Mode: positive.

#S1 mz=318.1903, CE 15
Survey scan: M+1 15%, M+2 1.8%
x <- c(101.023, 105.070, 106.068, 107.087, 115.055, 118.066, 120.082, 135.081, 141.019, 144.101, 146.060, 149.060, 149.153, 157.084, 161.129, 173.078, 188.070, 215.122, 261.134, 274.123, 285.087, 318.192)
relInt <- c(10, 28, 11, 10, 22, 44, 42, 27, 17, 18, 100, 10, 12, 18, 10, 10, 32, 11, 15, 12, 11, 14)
annotation <- c("C4H5O3+", "C8H9+", NA, "C8H11+", "C9H7+", "C8H8N+", "C8H10N+", "C9H11O+", "C6H5O4+", "C7H14NO2+", "C9H8NO+", "C9H9O2+", NA, NA, NA, NA, NA, NA, "C12H21O6+", NA, NA, "C15H28NO6+ (precursor)")
Best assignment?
Probably CAR 8:1;O2, C15H27NO6, as [M+H]+. A better scan would help confirm this. Elutes at 2.2 min.

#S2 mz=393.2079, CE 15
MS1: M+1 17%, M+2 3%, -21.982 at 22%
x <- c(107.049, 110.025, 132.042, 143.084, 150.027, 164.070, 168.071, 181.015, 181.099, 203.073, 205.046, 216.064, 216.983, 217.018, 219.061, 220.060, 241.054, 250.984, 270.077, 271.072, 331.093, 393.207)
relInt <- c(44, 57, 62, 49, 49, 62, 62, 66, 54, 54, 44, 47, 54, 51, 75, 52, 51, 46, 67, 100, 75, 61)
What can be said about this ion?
Tentative composition C16H34NaO9+. This ion alone may not settle the call. Some main peaks are unassigned, so the spectrum may be mixed. Elutes at 2.3 min.

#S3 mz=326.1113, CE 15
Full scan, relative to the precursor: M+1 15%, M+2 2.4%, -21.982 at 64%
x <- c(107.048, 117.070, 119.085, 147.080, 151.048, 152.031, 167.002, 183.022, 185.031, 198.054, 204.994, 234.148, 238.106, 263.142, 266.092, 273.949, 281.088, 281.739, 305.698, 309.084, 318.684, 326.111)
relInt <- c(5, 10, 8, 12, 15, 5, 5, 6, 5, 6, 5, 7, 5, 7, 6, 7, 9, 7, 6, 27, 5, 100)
annotation <- c("C7H7O+", "C9H9+", "C9H11+", "C10H11O+", "C5H8N2NaO2+", "C5H7NNaO3+", NA, NA, "C8H6N2NaO2+", NA, NA, NA, NA, NA, NA, NA, "C14H14N2NaO3+", NA, NA, "C15H14N2NaO4+", NA, "C15H17N3NaO4+ (precursor)")
Which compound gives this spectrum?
Likely indol-3-ylacetylglutamine, NC(=O)CCC(NC(=O)Cc1c[nH]c2ccccc12)C(=O)O (C15H17N3O4, [M+Na]+). A better scan would help confirm this. Elutes at 2.4 min.
Ranked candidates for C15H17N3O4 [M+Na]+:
- 0.70 indol-3-ylacetylglutamine, NC(=O)CCC(NC(=O)Cc1c[nH]c2ccccc12)C(=O)O
- 0.03 NC(=O)CCC(NC(=O)Cc1cc2ccccc2[nH]1)C(=O)O
- 0.27 something else

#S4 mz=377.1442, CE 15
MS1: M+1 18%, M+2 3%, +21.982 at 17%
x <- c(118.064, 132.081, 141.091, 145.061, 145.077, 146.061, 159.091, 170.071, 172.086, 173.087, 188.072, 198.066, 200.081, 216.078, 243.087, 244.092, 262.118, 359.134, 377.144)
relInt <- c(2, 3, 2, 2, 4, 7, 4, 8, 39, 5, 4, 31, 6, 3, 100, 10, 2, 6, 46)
annotation <- c(NA, NA, NA, NA, "C9H9N2+", "C9H8NO+", "C10H11N2+", "C10H8N3+", "C10H10N3+", NA, "C11H10NO2+", "C11H8N3O+", "C11H10N3O+", NA, NA, NA, NA, "C17H19N4O5+", "C17H21N4O6+ (precursor)")
What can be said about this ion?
Likely Riboflavin, Cc1cc2nc3c(=O)[nH]c(=O)nc-3n(CC(O)C(O)C(O)CO)c2cc1C (C17H20N4O6, [M+H]+). Elutes at 2.2 min.
Ranked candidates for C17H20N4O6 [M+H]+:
- 0.88 Riboflavin, Cc1cc2nc3c(=O)[nH]c(=O)nc-3n(CC(O)C(O)C(O)CO)c2cc1C
- 0.12 something else

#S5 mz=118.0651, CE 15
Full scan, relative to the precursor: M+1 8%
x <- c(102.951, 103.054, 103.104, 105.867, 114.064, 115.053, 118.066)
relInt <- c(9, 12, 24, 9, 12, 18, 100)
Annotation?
Tentative composition C8H8N+. A better scan would help confirm this. Elutes at 2.4 min.

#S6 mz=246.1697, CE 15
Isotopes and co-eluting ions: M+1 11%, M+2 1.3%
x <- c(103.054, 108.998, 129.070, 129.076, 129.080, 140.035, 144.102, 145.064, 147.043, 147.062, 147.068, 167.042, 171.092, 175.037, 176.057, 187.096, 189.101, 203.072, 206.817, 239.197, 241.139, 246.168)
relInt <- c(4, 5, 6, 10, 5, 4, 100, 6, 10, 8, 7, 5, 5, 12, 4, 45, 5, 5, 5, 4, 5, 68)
annotation <- c("C8H7+", NA, "C10H9+", NA, NA, NA, "C7H14NO2+", NA, NA, NA, NA, NA, NA, NA, NA, "C9H15O4+", NA, NA, NA, NA, NA, "C12H24NO4+ (precursor)")
Best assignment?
Tentative composition C12H24NO4+. Elutes at 2.2 min.

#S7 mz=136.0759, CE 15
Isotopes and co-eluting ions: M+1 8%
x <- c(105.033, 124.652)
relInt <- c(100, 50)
annotation <- c("C7H5O+", NA)
What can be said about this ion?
Ion formula C8H10NO+; adduct and structure open. A better scan would help confirm this. Elutes at 2.3 min.

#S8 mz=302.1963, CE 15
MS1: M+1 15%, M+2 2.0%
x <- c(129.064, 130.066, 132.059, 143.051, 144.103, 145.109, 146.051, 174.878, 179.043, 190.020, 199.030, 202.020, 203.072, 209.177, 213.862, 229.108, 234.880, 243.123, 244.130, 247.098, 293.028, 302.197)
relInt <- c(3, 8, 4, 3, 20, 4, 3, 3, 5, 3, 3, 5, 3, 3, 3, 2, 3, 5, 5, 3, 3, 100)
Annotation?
Tentative composition C15H28NO5+. Elutes at 2.5 min.

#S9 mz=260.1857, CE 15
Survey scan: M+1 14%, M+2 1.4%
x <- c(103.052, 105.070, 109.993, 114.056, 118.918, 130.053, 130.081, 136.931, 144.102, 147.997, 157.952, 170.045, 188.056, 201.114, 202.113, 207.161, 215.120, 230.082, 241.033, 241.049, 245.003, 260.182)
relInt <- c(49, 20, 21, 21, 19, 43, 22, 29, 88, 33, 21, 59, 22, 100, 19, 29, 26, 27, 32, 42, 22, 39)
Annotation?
Tentative composition C13H26NO4+. Some main peaks are unassigned, so the spectrum may be mixed. Elutes at 2.6 min.

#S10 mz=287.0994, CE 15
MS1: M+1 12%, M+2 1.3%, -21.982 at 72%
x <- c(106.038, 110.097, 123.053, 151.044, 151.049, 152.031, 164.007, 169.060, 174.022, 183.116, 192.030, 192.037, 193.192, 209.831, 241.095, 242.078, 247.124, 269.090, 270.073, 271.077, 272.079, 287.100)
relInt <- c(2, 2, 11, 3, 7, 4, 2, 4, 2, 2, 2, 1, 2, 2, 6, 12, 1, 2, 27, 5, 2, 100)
annotation <- c(NA, "C7H12N+", "C4H8N2NaO+", NA, "C5H8N2NaO2+", "C5H7NNaO3+", NA, NA, NA, NA, "C9H6NO4+", NA, NA, NA, "C12H14N2NaO2+", "C12H13NNaO3+", NA, "C13H14N2NaO3+", "C13H13NNaO4+", NA, NA, "C13H16N2NaO4+ (precursor)")
Best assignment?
Likely Phenylacetylglutamine, NC(=O)CCC(NC(=O)Cc1ccccc1)C(=O)O (C13H16N2O4, [M+Na]+). Elutes at 2.3 min.
Ranked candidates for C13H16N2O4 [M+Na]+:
- 0.78 Phenylacetylglutamine, NC(=O)CCC(NC(=O)Cc1ccccc1)C(=O)O
- 0.22 something else

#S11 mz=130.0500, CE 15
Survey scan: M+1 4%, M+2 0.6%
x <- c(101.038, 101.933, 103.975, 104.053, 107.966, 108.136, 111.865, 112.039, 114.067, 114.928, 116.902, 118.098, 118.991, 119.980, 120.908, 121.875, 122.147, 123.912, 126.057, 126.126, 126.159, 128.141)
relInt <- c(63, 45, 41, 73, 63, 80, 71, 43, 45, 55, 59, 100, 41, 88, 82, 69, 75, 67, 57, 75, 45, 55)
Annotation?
Tentative composition C5H8NO3+. Some main peaks are unassigned, so the spectrum may be mixed. Elutes at 2.3 min.

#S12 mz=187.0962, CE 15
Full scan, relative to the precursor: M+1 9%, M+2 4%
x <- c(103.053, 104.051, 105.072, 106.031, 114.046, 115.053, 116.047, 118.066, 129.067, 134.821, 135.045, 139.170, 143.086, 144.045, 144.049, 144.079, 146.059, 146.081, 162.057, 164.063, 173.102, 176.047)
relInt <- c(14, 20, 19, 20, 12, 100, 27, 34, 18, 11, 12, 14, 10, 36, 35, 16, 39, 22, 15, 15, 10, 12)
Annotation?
Tentative composition C9H15O4+. Possibly formed in the source. Some main peaks are unassigned, so the spectrum may be mixed. Elutes at 2.2 min.

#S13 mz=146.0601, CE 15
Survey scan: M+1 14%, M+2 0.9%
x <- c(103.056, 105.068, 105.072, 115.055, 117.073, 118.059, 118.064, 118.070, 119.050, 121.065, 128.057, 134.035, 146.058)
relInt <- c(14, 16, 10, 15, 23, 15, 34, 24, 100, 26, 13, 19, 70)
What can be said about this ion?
Mass differences fit HCN to 119.050, HNCO to 103.056. Formula candidates: C9H8NO+ (score 0.86, explains 41%). If C9H8NO+: peaks explained: 119.050 C8H7O+, 118.064 C8H8N+, 103.056 C8H7+. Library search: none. Elutes at 2.2 min.

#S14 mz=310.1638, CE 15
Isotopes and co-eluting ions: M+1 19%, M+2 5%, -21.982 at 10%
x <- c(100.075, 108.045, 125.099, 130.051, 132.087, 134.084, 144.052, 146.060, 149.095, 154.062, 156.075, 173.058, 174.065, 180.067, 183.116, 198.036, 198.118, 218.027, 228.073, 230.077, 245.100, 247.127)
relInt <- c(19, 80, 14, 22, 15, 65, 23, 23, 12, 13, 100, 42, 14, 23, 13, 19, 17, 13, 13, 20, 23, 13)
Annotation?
Ion formula C16H24NO5+; adduct and structure open. A better scan would help confirm this. Some main peaks are unassigned, so the spectrum may be mixed. Elutes at 2.3 min.

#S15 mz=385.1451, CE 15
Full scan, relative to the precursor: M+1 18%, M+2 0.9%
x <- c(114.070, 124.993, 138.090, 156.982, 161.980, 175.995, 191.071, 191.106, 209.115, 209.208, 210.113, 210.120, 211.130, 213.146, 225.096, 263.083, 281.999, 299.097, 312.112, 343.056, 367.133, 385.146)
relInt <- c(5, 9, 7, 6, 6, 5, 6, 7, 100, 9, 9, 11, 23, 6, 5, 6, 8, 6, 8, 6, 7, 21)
annotation <- c(NA, NA, NA, NA, NA, NA, "C11H11O3+", NA, "C10H18NaO3+", NA, NA, NA, "C10H20NaO3+", "C10H22NaO3+", "C8H17O7+", NA, NA, NA, NA, NA, NA, "C16H26NaO9+ (precursor)")
What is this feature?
Tentative composition C16H26NaO9+. A better scan would help confirm this. Elutes at 2.3 min.

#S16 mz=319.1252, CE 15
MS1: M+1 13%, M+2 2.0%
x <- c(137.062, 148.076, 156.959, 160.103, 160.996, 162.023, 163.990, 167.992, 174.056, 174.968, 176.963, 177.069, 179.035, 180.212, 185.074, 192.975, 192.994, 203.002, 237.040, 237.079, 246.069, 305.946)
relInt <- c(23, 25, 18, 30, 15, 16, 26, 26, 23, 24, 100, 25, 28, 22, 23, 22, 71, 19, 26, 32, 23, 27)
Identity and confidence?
Ion formula C14H20N2NaO5+; adduct and structure open. A better scan would help confirm this. Some main peaks are unassigned, so the spectrum may be mixed. Elutes at 2.4 min.

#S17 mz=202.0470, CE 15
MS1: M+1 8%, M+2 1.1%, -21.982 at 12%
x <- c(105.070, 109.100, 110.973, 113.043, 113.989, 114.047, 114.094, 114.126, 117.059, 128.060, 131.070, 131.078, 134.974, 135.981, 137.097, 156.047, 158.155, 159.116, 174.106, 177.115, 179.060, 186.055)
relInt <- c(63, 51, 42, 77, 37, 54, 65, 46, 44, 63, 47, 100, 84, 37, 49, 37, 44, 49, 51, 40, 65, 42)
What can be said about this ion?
Tentative composition C9H9NNaO3+. This ion alone may not settle the call. Some main peaks are unassigned, so the spectrum may be mixed. Elutes at 2.4 min.

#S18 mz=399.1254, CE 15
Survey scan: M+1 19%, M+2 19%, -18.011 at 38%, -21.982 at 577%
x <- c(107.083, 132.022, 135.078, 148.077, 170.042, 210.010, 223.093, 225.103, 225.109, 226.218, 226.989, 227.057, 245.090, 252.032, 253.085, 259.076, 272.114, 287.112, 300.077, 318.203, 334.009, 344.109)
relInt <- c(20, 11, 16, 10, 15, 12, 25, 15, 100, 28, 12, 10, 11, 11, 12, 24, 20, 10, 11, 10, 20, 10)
annotation <- c(NA, NA, NA, "C9H10NO+", NA, NA, NA, "C14H13N2O+", NA, NA, NA, NA, NA, NA, NA, NA, NA, NA, NA, NA, NA, "C16H19NNaO6+")
Identity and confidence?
Tentative composition C17H20N4NaO6+. This ion alone may not settle the call. Elutes at 2.3 min.

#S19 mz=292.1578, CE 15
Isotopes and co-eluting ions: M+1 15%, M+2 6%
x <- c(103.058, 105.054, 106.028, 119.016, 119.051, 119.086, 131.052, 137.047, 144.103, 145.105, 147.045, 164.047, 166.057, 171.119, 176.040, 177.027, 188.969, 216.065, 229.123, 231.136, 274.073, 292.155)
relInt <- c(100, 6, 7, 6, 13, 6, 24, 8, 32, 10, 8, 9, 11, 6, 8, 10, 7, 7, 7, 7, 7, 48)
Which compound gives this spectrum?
Formula candidates: C13H26NO4S+ (score 0.62, explains 63%). If right, neutral C13H25NO4S, [M+H]+. If C13H26NO4S+: peaks explained: 171.119 C10H19S+, 147.045 C9H7O2+, 144.103 C7H14NO2+, 131.052 C6H11OS+, 119.086 C9H11+, 119.051 C8H7O+, 119.016 C4H7O2S+, 106.028 C6H4NO+, 105.054 C4H9O3+, 103.058 C5H11S+. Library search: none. Elutes at 2.5 min.

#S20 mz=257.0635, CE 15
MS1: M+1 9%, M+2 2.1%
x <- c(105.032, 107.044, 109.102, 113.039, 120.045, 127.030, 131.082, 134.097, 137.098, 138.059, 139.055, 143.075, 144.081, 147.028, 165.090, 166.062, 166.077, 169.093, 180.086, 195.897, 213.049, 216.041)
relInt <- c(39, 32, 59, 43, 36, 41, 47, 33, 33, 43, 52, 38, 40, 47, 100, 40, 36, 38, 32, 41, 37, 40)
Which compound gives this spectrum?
Small ions: 113.039 C9H5+. Formula: undetermined. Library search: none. Elutes at 2.5 min.

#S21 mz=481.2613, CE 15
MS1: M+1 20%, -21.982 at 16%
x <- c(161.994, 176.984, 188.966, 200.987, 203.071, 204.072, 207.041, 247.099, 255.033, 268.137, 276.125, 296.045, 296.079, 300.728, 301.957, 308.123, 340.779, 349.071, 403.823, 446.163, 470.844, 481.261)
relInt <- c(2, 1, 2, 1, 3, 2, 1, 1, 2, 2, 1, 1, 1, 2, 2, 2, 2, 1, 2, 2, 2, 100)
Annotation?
Ion formula C20H42NaO11+; adduct and structure open. This ion alone may not settle the call. Elutes at 2.5 min.

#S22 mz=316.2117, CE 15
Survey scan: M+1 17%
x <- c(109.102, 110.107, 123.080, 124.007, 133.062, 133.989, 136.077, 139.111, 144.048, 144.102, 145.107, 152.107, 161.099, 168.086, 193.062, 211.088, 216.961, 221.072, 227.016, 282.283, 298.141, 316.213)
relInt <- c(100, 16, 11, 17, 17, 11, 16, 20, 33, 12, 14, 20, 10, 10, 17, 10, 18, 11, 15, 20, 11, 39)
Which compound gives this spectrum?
Tentative composition C16H30NO5+. A better scan would help confirm this. Elutes at 2.5 min.

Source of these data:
Mass spectrometer: Waters SYNAPT G2-S
